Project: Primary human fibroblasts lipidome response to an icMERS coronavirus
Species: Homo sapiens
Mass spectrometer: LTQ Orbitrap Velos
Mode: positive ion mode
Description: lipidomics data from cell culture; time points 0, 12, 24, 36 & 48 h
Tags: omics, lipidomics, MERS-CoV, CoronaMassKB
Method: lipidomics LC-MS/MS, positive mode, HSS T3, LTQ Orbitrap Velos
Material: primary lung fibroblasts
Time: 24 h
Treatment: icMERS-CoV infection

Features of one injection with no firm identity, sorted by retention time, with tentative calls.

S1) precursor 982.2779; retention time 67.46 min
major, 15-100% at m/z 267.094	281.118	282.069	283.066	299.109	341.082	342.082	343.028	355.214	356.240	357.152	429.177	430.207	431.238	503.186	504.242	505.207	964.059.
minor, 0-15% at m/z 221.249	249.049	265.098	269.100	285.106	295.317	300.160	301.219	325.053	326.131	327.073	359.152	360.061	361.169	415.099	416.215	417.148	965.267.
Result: Reads as siloxane background ion. A better scan would help confirm this.

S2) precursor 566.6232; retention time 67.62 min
major, 15-100% at m/z 97.101 [C7H13+]	111.117 [C8H15+]	125.132 [C9H17+]	267.268 [C18H35O+]	282.280	282.315 [C19H40N+]	300.290	300.327 [C19H42NO+]	310.310	352.357	370.368	520.582 [C36H74N+ (C2H6O lost)]	566.629 [C38H80NO+ precursor].
minor, 0-15% at m/z 95.085 [C7H11+]	109.101 [C8H13+]	123.116 [C9H15+]	139.147 [C10H19+]	155.850	276.179	283.281	296.295	296.329	297.298	298.307	311.313	339.313	388.287	548.574.
Result: Ion C38H80NO+, likely [M+H]+ of C38H79NO; structure open.
Possible structures for C38H79NO [M+H]+ (probability): CCCCCCCCCCCCCCCCCCC[NH+]([O-])CCCCCCCCCCCCCCCCCCC (in silico): 11%; other: 89%

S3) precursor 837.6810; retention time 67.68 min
major, 15-100% at m/z 146.982 [C2H5NaO4P+]	654.616.
minor, 0-15% at m/z 184.074	392.389	614.623	778.608 [C44H86NNaO6P+ (C3H9N lost)].
Result: Probably SM 42:1;O2, C47H95N2O6P, as [M+Na]+.

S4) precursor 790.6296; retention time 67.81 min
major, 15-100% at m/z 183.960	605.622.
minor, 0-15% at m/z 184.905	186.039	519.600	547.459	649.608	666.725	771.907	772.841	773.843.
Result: Tentative composition C44H89NO8P+. Much of the strong signal is not assigned to this ion.

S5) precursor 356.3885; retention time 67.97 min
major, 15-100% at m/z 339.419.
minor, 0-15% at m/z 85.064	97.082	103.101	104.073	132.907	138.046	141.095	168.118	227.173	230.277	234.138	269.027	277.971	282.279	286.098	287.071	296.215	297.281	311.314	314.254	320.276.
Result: Tentative composition C23H50NO+. A better scan would help confirm this. Much of the strong signal is not assigned to this ion.

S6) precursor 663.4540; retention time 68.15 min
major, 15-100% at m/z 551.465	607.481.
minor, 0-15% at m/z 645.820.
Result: The ion is C42H64O4P+. A better scan would help confirm this. Much of the strong signal is not assigned to this ion.

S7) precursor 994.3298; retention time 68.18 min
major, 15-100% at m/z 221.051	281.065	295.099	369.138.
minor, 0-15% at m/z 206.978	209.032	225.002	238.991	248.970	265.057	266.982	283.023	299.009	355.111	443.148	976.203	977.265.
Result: Reads as siloxane background ion. A better scan would help confirm this.

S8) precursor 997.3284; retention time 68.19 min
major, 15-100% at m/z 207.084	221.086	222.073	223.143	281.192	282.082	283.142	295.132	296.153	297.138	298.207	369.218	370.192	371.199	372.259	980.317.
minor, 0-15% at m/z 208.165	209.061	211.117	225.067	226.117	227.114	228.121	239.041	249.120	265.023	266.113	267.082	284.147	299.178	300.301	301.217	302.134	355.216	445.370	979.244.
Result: Reads as siloxane background ion. A better scan would help confirm this.

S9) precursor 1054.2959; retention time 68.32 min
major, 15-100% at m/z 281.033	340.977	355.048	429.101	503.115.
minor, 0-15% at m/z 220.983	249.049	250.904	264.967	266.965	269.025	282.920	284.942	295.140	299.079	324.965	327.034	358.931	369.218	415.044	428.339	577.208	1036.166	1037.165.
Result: Reads as siloxane background ion. A better scan would help confirm this.

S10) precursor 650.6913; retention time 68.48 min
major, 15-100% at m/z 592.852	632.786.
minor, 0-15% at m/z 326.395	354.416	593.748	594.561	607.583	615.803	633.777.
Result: Reads as inorganic or metal-containing ion.

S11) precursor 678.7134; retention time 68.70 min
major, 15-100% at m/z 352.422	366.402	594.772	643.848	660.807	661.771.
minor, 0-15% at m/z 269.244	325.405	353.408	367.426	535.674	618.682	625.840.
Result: Tentative composition C45H92NO2+. A better scan would help confirm this.

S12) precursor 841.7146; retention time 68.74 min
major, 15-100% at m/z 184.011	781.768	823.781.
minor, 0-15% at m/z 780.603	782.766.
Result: The ion is C49H98N2O6P+. A better scan would help confirm this.

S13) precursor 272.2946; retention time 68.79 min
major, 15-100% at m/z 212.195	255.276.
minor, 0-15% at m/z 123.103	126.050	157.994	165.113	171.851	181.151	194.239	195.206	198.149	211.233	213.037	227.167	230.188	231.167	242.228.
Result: Tentative composition C17H38NO+. A better scan would help confirm this. Much of the strong signal is not assigned to this ion.

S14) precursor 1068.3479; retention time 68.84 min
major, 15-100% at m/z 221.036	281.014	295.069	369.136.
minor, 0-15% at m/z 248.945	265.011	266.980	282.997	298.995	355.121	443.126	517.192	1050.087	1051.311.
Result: Reads as siloxane background ion. A better scan would help confirm this.

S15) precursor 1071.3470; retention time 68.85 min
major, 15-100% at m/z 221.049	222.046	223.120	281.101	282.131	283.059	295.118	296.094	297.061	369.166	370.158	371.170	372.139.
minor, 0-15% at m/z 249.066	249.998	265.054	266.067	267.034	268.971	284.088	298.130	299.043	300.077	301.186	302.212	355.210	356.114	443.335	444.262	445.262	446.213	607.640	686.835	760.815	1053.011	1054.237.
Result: Reads as siloxane background ion. A better scan would help confirm this.

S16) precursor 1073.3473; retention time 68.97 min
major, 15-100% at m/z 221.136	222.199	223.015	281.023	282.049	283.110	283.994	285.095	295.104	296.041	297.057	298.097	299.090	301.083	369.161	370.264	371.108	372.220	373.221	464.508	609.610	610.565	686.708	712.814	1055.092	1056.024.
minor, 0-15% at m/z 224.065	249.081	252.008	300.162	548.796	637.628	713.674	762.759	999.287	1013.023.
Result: Reads as siloxane background ion. A better scan would help confirm this.
